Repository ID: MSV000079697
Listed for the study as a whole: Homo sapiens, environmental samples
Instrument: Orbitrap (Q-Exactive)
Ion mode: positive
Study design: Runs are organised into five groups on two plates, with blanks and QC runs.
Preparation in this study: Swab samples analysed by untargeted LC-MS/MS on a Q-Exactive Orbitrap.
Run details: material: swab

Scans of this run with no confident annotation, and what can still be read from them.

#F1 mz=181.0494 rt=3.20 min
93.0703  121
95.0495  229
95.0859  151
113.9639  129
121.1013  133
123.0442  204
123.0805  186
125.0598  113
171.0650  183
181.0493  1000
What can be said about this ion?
[M+H-H2O]+ of C9H10O5; probably Syringic acid, COc1cc(C(=O)O)cc(OC)c1O or a near isomer.

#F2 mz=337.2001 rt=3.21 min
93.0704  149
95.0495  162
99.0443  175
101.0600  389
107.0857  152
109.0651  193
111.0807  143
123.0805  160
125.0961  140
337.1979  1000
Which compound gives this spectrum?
Low-mass fragments fit 125.0961 C8H13O+, 111.0807 C7H11O+, 109.0651 C7H9O+, 107.0857 C8H11+, 101.0600 C5H9O2+, 99.0443 C5H7O2+, 95.0495 C6H7O+, 93.0704 C7H9+.

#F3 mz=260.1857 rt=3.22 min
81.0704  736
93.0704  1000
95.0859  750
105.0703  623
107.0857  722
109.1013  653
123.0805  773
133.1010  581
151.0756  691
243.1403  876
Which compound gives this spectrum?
Tentative composition C13H26NO4+.

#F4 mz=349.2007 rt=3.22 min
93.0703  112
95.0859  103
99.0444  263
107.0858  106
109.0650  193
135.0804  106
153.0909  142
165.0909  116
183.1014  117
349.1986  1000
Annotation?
Low-mass fragments fit 135.0804 C9H11O+, 109.0650 C7H9O+, 107.0858 C8H11+, 99.0444 C5H7O2+, 95.0859 C7H11+, 93.0703 C7H9+.

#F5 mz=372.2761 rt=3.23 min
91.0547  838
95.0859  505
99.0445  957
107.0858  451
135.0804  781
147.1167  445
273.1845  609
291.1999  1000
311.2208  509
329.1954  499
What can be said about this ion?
Tentative composition C20H38NO5+. This scan alone may not settle the call.
Assigned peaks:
311.2208 = C18H31O4+
273.1845 = C18H25O2+
147.1167 = C11H15+
135.0804 = C9H11O+
107.0858 = C8H11+
99.0445 = C5H7O2+
95.0859 = C7H11+
91.0547 = C7H7+

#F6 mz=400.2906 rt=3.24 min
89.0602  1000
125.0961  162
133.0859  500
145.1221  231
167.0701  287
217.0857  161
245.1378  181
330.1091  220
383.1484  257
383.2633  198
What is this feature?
Tentatively CCCCOCCOCCOCCOCCOCCOCCOCCO or a related isomer (C18H38O8, [M+NH4]+).
Assigned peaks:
383.2633 = C18H39O8+
167.0701 = C9H11O3+
145.1221 = C8H17O2+
133.0859 = C6H13O3+
125.0961 = C8H13O+
89.0602 = C4H9O2+
Possible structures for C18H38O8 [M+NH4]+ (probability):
CCCCOCCOCCOCCOCCOCCOCCOCCO: 36%
other: 64%

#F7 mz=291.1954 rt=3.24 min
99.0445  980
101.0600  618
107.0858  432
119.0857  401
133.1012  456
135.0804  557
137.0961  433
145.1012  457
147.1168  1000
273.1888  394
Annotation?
C18H27O3+; most likely C18H26O3 as [M+H]+. No structure assigned.
Assigned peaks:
147.1168 = C11H15+
145.1012 = C11H13+
137.0961 = C9H13O+
135.0804 = C9H11O+
133.1012 = C10H13+
119.0857 = C9H11+
107.0858 = C8H11+
101.0600 = C5H9O2+
99.0445 = C5H7O2+

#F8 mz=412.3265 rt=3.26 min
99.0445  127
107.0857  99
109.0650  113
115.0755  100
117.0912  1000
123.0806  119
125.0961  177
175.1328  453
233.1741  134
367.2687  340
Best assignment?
Tentative composition C20H46NO7+.
Assigned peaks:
367.2687 = C18H39O7+
175.1328 = C9H19O3+
125.0961 = C8H13O+
117.0912 = C6H13O2+
115.0755 = C6H11O2+
109.0650 = C7H9O+
107.0857 = C8H11+
99.0445 = C5H7O2+
Possible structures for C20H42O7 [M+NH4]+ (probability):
CCOCC(C)OCC(C)OCC(C)OCC(C)OCC(C)OCC(C)O: 21%
CCOC(C)COC(C)COC(C)COC(C)COC(C)COC(C)CO: 9%
other: 70%

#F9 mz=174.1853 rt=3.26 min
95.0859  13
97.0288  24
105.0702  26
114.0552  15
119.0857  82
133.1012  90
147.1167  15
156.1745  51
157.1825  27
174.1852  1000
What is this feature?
Tentative composition C10H24NO+.

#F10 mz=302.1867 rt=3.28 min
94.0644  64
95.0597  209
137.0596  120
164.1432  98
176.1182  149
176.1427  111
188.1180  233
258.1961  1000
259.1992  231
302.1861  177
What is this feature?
Precursor loses CO2 to 258.1961. Tentative formulas, best first: C17H24N3O2+ (score 0.72, explains 73%). The first would be C17H23N3O2 as [M+H]+. If C17H24N3O2+: fragments: 258.1961 C16H24N3+, 188.1180 C11H14N3+, 176.1427 C12H18N+, 176.1182 C10H14N3+, 164.1432 C11H18N+, 137.0596 C8H9O2+, 95.0597 C5H7N2+, 94.0644 C6H8N+.

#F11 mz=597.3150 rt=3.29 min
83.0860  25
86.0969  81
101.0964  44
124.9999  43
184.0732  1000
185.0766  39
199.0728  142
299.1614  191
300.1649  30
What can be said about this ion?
Low-mass fragments fit 86.0969 C5H12N+. Tentative formulas, best first: C31H46N2NaO8+ (score 0.10, explains 100%).

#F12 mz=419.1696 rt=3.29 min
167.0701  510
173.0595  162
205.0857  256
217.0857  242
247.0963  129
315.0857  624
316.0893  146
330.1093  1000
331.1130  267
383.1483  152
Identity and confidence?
[M+H]+ of C22H26O8; probably syringaresinol, COc1cc(C2OCC3C(c4cc(OC)c(O)c(OC)c4)OCC23)cc(OC)c1O or a near isomer.
Assigned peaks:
383.1483 = C22H23O6+
330.1093 = C18H18O6+•
315.0857 = C17H15O6+
247.0963 = C14H15O4+
217.0857 = C13H13O3+
205.0857 = C12H13O3+
173.0595 = C11H9O2+
167.0701 = C9H11O3+
Possible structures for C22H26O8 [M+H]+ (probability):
syringaresinol, COc1cc(C2OCC3C(c4cc(OC)c(O)c(OC)c4)OCC23)cc(OC)c1O: 33%
other: 67%

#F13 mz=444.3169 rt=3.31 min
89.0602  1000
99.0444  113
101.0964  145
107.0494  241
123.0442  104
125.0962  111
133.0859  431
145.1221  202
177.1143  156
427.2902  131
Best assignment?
C20H46NO9+; most likely C20H42O9 as [M+NH4]+. No structure assigned. This scan alone may not settle the call.
Assigned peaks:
427.2902 = C20H43O9+
177.1143 = C11H15NO+•
145.1221 = C8H17O2+
133.0859 = C6H13O3+
125.0962 = C8H13O+
123.0442 = C7H7O2+
107.0494 = C7H7O+
101.0964 = C6H13O+
99.0444 = C5H7O2+
89.0602 = C4H9O2+

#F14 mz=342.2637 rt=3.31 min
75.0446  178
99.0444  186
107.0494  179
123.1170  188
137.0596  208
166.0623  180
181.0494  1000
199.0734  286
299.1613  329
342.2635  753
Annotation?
Tentative composition C19H36NO4+.
Assigned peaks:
342.2635 = C19H36NO4+ precursor
166.0623 = C9H10O3+•
137.0596 = C8H9O2+
123.1170 = C9H15+
107.0494 = C7H7O+
99.0444 = C5H7O2+
75.0446 = C3H7O2+

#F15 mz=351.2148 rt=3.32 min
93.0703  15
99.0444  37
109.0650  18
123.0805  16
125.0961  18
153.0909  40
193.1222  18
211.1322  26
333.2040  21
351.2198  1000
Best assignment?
Precursor loses H2O to 333.2040. Low-mass fragments fit 125.0961 C8H13O+, 109.0650 C7H9O+, 99.0444 C5H7O2+, 93.0703 C7H9+.

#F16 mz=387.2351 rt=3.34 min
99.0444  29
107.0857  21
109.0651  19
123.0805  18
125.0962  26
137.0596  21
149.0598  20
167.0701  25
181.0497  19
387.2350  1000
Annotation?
C18H36NaO7+; most likely C18H36O7 as [M+Na]+. No structure assigned. This ion alone may not settle the call.
Assigned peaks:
387.2350 = C18H36NaO7+ precursor
167.0701 = C9H11O3+
149.0598 = C9H9O2+
137.0596 = C8H9O2+
125.0962 = C8H13O+
109.0651 = C7H9O+
107.0857 = C8H11+
99.0444 = C5H7O2+

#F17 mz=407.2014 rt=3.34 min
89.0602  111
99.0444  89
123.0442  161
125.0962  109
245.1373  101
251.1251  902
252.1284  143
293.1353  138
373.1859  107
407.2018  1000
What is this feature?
Low-mass fragments fit 125.0962 C8H13O+, 123.0442 C7H7O2+, 99.0444 C5H7O2+, 89.0602 C4H9O2+.

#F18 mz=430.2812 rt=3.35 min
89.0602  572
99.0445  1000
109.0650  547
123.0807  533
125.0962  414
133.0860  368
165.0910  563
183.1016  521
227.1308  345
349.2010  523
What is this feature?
Tentative composition C22H40NO7+. This scan alone may not settle the call.
Assigned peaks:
349.2010 = C20H29O5+
227.1308 = C15H17NO+•
183.1016 = C10H15O3+
165.0910 = C10H13O2+
133.0860 = C6H13O3+
125.0962 = C8H13O+
109.0650 = C7H9O+
99.0445 = C5H7O2+
89.0602 = C4H9O2+

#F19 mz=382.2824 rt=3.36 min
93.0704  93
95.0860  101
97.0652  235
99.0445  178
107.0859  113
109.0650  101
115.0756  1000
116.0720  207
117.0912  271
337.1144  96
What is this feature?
Low-mass fragments fit 117.0912 C6H13O2+, 115.0756 C6H11O2+, 109.0650 C7H9O+, 107.0859 C8H11+, 99.0445 C5H7O2+, 97.0652 C6H9O+, 95.0860 C7H11+, 93.0704 C7H9+.

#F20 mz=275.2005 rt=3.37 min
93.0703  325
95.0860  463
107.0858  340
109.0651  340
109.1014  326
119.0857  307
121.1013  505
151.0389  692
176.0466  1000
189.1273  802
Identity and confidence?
The ion is C18H27O2+.
Assigned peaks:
189.1273 = C13H17O+
121.1013 = C9H13+
119.0857 = C9H11+
109.1014 = C8H13+
109.0651 = C7H9O+
107.0858 = C8H11+
95.0860 = C7H11+
93.0703 = C7H9+

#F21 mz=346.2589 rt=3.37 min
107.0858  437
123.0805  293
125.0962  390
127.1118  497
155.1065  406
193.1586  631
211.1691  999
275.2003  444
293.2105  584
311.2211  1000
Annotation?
C18H36NO5+; most likely C18H32O5 as [M+NH4]+. No structure assigned.
Assigned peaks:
311.2211 = C18H31O4+
293.2105 = C18H29O3+
275.2003 = C18H27O2+
211.1691 = C13H23O2+
155.1065 = C9H15O2+
127.1118 = C8H15O+
125.0962 = C8H13O+
107.0858 = C8H11+

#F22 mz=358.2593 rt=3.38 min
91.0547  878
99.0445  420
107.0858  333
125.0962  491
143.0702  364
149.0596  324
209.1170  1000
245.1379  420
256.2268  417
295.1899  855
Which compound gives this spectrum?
Tentative composition C19H36NO5+. This scan alone may not settle the call.
Assigned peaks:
295.1899 = C17H27O4+
256.2268 = C15H30NO2+
245.1379 = C12H21O5+
149.0596 = C9H9O2+
143.0702 = C7H11O3+
125.0962 = C8H13O+
107.0858 = C8H11+
99.0445 = C5H7O2+
91.0547 = C7H7+

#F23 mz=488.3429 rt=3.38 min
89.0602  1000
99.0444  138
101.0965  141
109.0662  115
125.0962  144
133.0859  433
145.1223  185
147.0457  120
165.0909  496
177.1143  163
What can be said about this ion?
C22H50NO10+; most likely C22H46O10 as [M+NH4]+. No structure assigned.
Assigned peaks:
177.1143 = C11H15NO+•
165.0909 = C10H13O2+
145.1223 = C8H17O2+
133.0859 = C6H13O3+
125.0962 = C8H13O+
101.0965 = C6H13O+
99.0444 = C5H7O2+
89.0602 = C4H9O2+
Possible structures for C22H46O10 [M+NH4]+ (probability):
CCCCOCCOCCOCCOCCOCCOCCOCCOCCOCCO: 38%
CC(C)COCCOCCOCCOCCOCCOCCOCCOCCOCCO: 4%
CCC(C)OCCOCCOCCOCCOCCOCCOCCOCCOCCO: 3%
other: 55%

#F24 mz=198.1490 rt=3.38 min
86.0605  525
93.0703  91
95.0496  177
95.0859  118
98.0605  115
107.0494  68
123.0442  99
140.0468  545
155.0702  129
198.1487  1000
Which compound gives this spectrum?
The ion is C11H20NO2+.
Assigned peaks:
198.1487 = C11H20NO2+ precursor
107.0494 = C7H7O+
98.0605 = C5H8NO+
95.0859 = C7H11+
95.0496 = C6H7O+
93.0703 = C7H9+
86.0605 = C4H8NO+

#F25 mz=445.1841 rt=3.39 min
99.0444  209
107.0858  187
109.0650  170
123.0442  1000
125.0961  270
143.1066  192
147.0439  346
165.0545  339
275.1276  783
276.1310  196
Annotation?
Tentative formulas, best first: C24H29O8+ (score 0.82, explains 95%); C18H30N4O7P+ (score 0.10, explains 100%). If C24H29O8+: fragments: 275.1276 C16H19O4+, 165.0545 C9H9O3+, 147.0439 C9H7O2+, 143.1066 C8H15O2+, 125.0961 C8H13O+, 123.0442 C7H7O2+, 109.0650 C7H9O+, 107.0858 C8H11+, 99.0444 C5H7O2+.

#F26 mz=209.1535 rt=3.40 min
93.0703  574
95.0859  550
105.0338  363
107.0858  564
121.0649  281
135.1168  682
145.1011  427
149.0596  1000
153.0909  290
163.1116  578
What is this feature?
The ion is C13H21O2+.
Assigned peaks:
163.1116 = C11H15O+
153.0909 = C9H13O2+
145.1011 = C11H13+
135.1168 = C10H15+
121.0649 = C8H9O+
107.0858 = C8H11+
105.0338 = C7H5O+
95.0859 = C7H11+
93.0703 = C7H9+

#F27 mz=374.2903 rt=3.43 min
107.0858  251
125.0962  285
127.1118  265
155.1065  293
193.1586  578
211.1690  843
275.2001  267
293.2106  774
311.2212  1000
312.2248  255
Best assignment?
Tentative composition C20H40NO5+. This scan alone may not settle the call.
Assigned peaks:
311.2212 = C18H31O4+
293.2106 = C18H29O3+
275.2001 = C18H27O2+
211.1690 = C13H23O2+
193.1586 = C13H21O+
155.1065 = C9H15O2+
127.1118 = C8H15O+
125.0962 = C8H13O+
107.0858 = C8H11+

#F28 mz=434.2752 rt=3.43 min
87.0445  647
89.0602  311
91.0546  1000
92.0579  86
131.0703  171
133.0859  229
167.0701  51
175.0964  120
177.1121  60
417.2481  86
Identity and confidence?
Likely OCCOCCOCCOCCOCCOCCOCCOCc1ccccc1 (C21H36O8, [M+NH4]+).
Assigned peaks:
417.2481 = C21H37O8+
177.1121 = C8H17O4+ from *CCOCCOCCOCCO
175.0964 = C8H15O4+
167.0701 = C9H11O3+
133.0859 = C6H13O3+ from *CCOCCOCCO
131.0703 = C6H11O3+
91.0546 = C7H7+ benzyl/tropylium
89.0602 = C4H9O2+ from *CCOCCO
87.0445 = C4H7O2+
Possible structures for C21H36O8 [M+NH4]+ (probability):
OCCOCCOCCOCCOCCOCCOCCOCc1ccccc1: 73%
other: 27%

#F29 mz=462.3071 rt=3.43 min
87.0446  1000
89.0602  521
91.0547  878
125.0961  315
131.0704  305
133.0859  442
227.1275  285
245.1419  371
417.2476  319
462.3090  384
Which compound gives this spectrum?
Tentative composition C23H44NO8+. This ion alone may not settle the call.
Assigned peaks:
462.3090 = C23H44NO8+ precursor
417.2476 = C21H37O8+
245.1419 = C15H19NO2+•
227.1275 = C12H19O4+
133.0859 = C6H13O3+
131.0704 = C6H11O3+
125.0961 = C8H13O+
91.0547 = C7H7+
89.0602 = C4H9O2+
87.0446 = C4H7O2+

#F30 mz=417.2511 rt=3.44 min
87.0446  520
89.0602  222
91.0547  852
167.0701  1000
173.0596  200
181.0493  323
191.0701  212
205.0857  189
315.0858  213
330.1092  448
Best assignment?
Low-mass fragments fit 91.0547 C7H7+, 89.0602 C4H9O2+, 87.0446 C4H7O2+. Commonly read as 91.0547 (benzyl or tropylium), 89.0602 (polyethylene glycol unit), though other structures fit.
